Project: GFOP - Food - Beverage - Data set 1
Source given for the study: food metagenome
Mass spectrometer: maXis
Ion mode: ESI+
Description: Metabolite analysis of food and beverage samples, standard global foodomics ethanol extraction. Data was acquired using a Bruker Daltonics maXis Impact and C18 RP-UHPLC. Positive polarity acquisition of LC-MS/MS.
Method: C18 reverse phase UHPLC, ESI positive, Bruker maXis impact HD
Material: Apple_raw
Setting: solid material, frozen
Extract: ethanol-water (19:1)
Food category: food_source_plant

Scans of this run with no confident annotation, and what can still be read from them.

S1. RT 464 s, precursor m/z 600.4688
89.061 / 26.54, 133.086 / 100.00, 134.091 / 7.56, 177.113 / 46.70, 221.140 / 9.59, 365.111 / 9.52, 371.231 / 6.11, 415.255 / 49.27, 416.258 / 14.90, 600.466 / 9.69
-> Likely Polidocanol, CCCCCCCCCCCCOCCOCCOCCOCCOCCOCCOCCOCCOCCO or a close isomer (C30H62O10, [M+NH4]+). Likely class: Organooxygen compounds.
Peak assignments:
m/z 600.466 C30H66NO10+ precursor
m/z 415.255 C18H39O10+
m/z 177.113 C8H17O4+
m/z 133.086 C6H13O3+
m/z 89.061 C4H9O2+
Candidates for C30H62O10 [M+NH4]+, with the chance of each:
Polidocanol, CCCCCCCCCCCCOCCOCCOCCOCCOCCOCCOCCOCCOCCO, p=72%
not listed, p=28%

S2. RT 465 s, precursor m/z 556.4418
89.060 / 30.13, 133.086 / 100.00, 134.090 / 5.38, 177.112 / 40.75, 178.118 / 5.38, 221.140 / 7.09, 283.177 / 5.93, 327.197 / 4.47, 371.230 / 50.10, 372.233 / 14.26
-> [M+NH4]+ of C28H58O9; a weak lead is Octaethylene glycol monododecyl ether, CCCCCCCCCCCCOCCOCCOCCOCCOCCOCCOCCOCCO or something close to it. Likely class: Organooxygen compounds.
Peak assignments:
m/z 221.140 C10H21O5+
m/z 177.112 C8H17O4+
m/z 133.086 C6H13O3+
m/z 89.060 C4H9O2+
Candidates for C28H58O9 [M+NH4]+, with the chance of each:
Octaethylene glycol monododecyl ether, CCCCCCCCCCCCOCCOCCOCCOCCOCCOCCOCCOCCO, p=66%
not listed, p=34%

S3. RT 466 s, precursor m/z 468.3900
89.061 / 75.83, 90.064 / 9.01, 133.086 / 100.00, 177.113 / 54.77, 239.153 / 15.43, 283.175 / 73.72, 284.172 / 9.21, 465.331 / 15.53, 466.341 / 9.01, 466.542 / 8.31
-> Likely formula C24H50O7 ([M+NH4]+, ion C24H54NO7+). Likely class: Organooxygen compounds.
Peak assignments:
m/z 283.175 C12H27O7+
Candidates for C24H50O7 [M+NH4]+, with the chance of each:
Hexaethylene glycol monododecyl ether, CCCCCCCCCCCCOCCOCCOCCOCCOCCOCCO, p=38%
CCCCCCCCCCC(C)OCCOCCOCCOCCOCCOCCO (in silico), p=5%
not listed, p=57%

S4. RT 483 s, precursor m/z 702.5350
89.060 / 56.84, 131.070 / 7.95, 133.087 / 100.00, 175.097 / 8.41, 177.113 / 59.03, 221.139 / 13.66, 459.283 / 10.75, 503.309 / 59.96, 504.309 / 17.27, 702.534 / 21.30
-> Best ion formula, uncertain: C35H76NO12+.
Peak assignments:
m/z 702.534 C35H76NO12+ precursor
m/z 221.139 C10H21O5+
m/z 177.113 C8H17O4+
m/z 175.097 C8H15O4+
m/z 133.087 C6H13O3+
m/z 131.070 C6H11O3+
m/z 89.060 C4H9O2+
Candidates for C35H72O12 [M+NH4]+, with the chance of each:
CCCCCCCCCCCCCOCCOCCOCCOCCOCCOCCOCCOCCOCCOCCOCCO, p=26%
CCCCCCCCCCCC(C)OCCOCCOCCOCCOCCOCCOCCOCCOCCOCCOCCO (in silico), p=4%
not listed, p=70%

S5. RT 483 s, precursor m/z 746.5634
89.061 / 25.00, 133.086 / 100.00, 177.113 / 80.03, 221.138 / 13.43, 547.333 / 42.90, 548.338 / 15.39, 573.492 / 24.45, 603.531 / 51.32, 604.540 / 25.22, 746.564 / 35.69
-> Best ion formula, uncertain: C37H80NO13+.
Peak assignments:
m/z 746.564 C37H80NO13+ precursor
m/z 547.333 C24H51O13+
m/z 221.138 C10H21O5+
m/z 177.113 C8H17O4+
m/z 133.086 C6H13O3+
m/z 89.061 C4H9O2+
Candidates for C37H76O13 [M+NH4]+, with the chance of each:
CCCCCCCCCCCCCOCCOCCOCCOCCOCCOCCOCCOCCOCCOCCOCCOCCO, p=36%
not listed, p=64%

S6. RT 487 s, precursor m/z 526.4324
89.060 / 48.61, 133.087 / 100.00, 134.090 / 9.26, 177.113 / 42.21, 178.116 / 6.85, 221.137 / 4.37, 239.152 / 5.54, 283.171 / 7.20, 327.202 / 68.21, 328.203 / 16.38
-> Likely formula C27H56O8 ([M+NH4]+, ion C27H60NO8+). Likely class: Organooxygen compounds. This scan alone may not settle the call.
Peak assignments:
m/z 327.202 C14H31O8+
Candidates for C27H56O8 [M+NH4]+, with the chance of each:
CCCCCCCCCCCCCOCCOCCOCCOCCOCCOCCOCCO, p=13%
CC(C)CCCCCCCCCCOCCOCCOCCOCCOCCOCCOCCO, p=11%
not listed, p=76%

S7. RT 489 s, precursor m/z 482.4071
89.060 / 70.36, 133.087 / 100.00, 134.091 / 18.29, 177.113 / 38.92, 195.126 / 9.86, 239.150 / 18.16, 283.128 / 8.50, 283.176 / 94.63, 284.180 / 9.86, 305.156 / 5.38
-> Likely formula C25H52O7 ([M+NH4]+, ion C25H56NO7+). Likely class: Organooxygen compounds.
Peak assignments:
m/z 283.176 C12H27O7+
m/z 239.150 C10H23O6+
Candidates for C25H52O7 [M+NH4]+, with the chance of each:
CCCCCCCCCCCCCOCCOCCOCCOCCOCCOCCO, p=27%
CCCCCCCCCCCC(C)OCCOCCOCCOCCOCCOCCO (in silico), p=8%
not listed, p=65%

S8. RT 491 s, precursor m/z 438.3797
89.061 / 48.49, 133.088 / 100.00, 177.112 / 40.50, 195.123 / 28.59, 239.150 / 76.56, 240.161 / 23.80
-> Likely formula C23H48O6 ([M+NH4]+, ion C23H52NO6+).

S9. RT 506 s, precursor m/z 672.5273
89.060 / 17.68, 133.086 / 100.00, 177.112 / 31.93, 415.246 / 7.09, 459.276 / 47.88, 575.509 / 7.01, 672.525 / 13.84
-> Likely formula C34H70O11 ([M+NH4]+, ion C34H74NO11+). Likely class: Organooxygen compounds.
Peak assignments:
m/z 672.525 C34H74NO11+ precursor
m/z 177.112 C8H17O4+
m/z 133.086 C6H13O3+
m/z 89.060 C4H9O2+
Candidates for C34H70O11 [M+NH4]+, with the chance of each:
CCCCCCCCCCCCCCOCCOCCOCCOCCOCCOCCOCCOCCOCCOCCO, p=28%
CCCCCCCCCCCCC(C)OCCOCCOCCOCCOCCOCCOCCOCCOCCOCCO (in silico), p=5%
not listed, p=67%

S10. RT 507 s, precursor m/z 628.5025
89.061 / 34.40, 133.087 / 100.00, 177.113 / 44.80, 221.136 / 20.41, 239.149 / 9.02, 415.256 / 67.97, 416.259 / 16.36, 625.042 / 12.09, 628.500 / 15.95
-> Likely formula C32H66O10 ([M+NH4]+, ion C32H70NO10+).

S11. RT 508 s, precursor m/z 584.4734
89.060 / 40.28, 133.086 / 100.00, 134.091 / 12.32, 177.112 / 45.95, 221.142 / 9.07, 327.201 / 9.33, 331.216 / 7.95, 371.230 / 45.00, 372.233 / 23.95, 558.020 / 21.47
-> Best ion formula, uncertain: C30H66NO9+. Likely class: Organooxygen compounds.
Peak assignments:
m/z 327.201 C14H31O8+
m/z 177.112 C8H17O4+
m/z 133.086 C6H13O3+
m/z 89.060 C4H9O2+
Candidates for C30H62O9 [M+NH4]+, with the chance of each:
CCCCCCCCCCCCCCOCCOCCOCCOCCOCCOCCOCCOCCO, p=47%
not listed, p=53%

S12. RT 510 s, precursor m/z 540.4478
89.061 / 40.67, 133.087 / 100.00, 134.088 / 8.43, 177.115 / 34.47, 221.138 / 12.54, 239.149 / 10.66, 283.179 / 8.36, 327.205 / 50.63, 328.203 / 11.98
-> Best ion formula, uncertain: C28H62NO8+. Likely class: Organooxygen compounds.
Peak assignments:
m/z 239.149 C10H23O6+

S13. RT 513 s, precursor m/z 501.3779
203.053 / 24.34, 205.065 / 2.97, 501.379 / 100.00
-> Likely formula C26H54O7 ([M+Na]+, ion C26H54NaO7+). This ion alone may not settle the call.
Peak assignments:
m/z 501.379 C26H54NaO7+ precursor
m/z 203.053 C6H12NaO6+

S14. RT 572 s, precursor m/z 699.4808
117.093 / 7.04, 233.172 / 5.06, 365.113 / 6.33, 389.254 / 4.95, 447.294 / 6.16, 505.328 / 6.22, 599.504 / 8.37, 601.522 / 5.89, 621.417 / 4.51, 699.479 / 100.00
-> Best ion formula, uncertain: C39H70O8P+. What was isolated is the M+2 isotope of that ion.

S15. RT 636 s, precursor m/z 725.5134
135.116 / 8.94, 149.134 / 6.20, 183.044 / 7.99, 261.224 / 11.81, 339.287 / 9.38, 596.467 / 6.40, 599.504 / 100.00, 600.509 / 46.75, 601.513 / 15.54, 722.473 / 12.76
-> Likely formula C41H73O8P ([M+H]+, ion C41H74O8P+).
Peak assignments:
m/z 599.504 C39H67O4+
m/z 183.044 C12H7O2+
m/z 135.116 C10H15+
Candidates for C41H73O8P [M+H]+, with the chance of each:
CCCCCC=CCC=CCCCCCCCC(=O)OCC(COP(=O)(O)OCC)OC(=O)CCCCCCCC=CCC=CCCCCC, p=30%
CCC=CCC=CCC=CCCCCCCCCCC(=O)OC(COC(=O)CCCCCCCC=CCCCCCC)COP(=O)(O)OCC, p=9%
not listed, p=61%

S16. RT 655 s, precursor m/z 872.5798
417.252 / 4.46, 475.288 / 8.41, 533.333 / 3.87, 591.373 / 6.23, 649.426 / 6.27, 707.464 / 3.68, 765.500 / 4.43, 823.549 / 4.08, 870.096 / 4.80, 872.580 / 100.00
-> Best ion formula, uncertain: C50H83NO9P+. This scan alone may not settle the call.

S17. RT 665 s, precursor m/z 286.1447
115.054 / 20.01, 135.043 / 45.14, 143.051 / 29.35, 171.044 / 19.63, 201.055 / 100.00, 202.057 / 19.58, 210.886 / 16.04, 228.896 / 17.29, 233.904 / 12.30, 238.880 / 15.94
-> Composition C17H20NO3+; not identified further. This scan alone may not settle the call.

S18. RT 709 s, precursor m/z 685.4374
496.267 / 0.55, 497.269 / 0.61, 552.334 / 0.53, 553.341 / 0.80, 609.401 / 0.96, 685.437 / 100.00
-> Best ion formula, uncertain: C42H63NaO4P+. This ion alone may not settle the call.

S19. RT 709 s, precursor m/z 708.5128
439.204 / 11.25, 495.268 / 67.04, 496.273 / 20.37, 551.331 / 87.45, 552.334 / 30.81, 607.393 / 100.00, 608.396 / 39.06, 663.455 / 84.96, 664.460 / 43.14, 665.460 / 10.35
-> Tentative formulas, best first: C44H71NO4P+, score 0.18. Neutral losses: C2H7N to 663.455.

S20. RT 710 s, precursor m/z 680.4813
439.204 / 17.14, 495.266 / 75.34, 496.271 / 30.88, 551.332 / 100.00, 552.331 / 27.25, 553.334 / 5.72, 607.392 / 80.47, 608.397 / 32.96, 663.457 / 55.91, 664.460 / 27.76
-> Best ion formula, uncertain: C42H67NO4P+. Likely class: Organic phosphoric acids and derivatives.
Peak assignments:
m/z 663.457 C42H64O4P+
m/z 607.392 C38H56O4P+
m/z 495.266 C30H40O4P+
m/z 439.204 C26H32O4P+

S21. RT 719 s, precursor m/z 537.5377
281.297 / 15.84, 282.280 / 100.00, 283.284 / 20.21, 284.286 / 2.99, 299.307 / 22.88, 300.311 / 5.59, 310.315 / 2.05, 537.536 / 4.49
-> [M+H]+ of C34H68N2O2; a weak lead is N-[2-(hexadecanoylamino)ethyl]hexadecanamide, CCCCCCCCCCCCCCCC(=O)NCCNC(=O)CCCCCCCCCCCCCCC or something close to it. Likely class: Fatty Acyls.
Peak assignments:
m/z 537.536 C34H69N2O2+ precursor
m/z 299.307 C18H39N2O+
m/z 282.280 C18H36NO+
Candidates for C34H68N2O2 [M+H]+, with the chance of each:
N-[2-(hexadecanoylamino)ethyl]hexadecanamide, CCCCCCCCCCCCCCCC(=O)NCCNC(=O)CCCCCCCCCCCCCCC, p=68%
not listed, p=32%

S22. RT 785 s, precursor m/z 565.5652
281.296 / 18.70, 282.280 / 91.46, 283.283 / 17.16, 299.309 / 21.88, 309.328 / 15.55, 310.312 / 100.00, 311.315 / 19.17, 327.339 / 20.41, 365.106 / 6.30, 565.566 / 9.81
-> [M+H]+ of C36H72N2O2; a weak lead is N-[2-(hexadecanoylamino)ethyl]octadecanamide, CCCCCCCCCCCCCCCCCC(=O)NCCNC(=O)CCCCCCCCCCCCCCC or something close to it. Likely class: Fatty Acyls.
Peak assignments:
m/z 565.566 C36H73N2O2+ precursor
m/z 327.339 C20H43N2O+
m/z 310.312 C20H40NO+
m/z 309.328 C20H41N2+
m/z 282.280 C18H36NO+
m/z 281.296 C18H37N2+
Candidates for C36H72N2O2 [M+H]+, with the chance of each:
N-[2-(hexadecanoylamino)ethyl]octadecanamide, CCCCCCCCCCCCCCCCCC(=O)NCCNC(=O)CCCCCCCCCCCCCCC, p=64%
not listed, p=36%

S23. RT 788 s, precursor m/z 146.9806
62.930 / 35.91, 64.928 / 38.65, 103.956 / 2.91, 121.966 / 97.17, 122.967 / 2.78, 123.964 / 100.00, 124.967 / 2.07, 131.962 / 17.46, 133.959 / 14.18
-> Reads as inorganic or metal-containing ion.

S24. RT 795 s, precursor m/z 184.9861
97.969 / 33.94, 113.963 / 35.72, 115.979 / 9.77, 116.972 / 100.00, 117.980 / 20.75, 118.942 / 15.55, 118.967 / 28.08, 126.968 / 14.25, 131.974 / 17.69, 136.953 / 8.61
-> Reads as inorganic or metal-containing ion.

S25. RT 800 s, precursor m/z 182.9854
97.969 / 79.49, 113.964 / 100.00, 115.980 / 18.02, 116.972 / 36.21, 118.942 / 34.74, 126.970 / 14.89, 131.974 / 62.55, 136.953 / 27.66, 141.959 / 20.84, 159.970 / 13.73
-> Reads as inorganic or metal-containing ion.
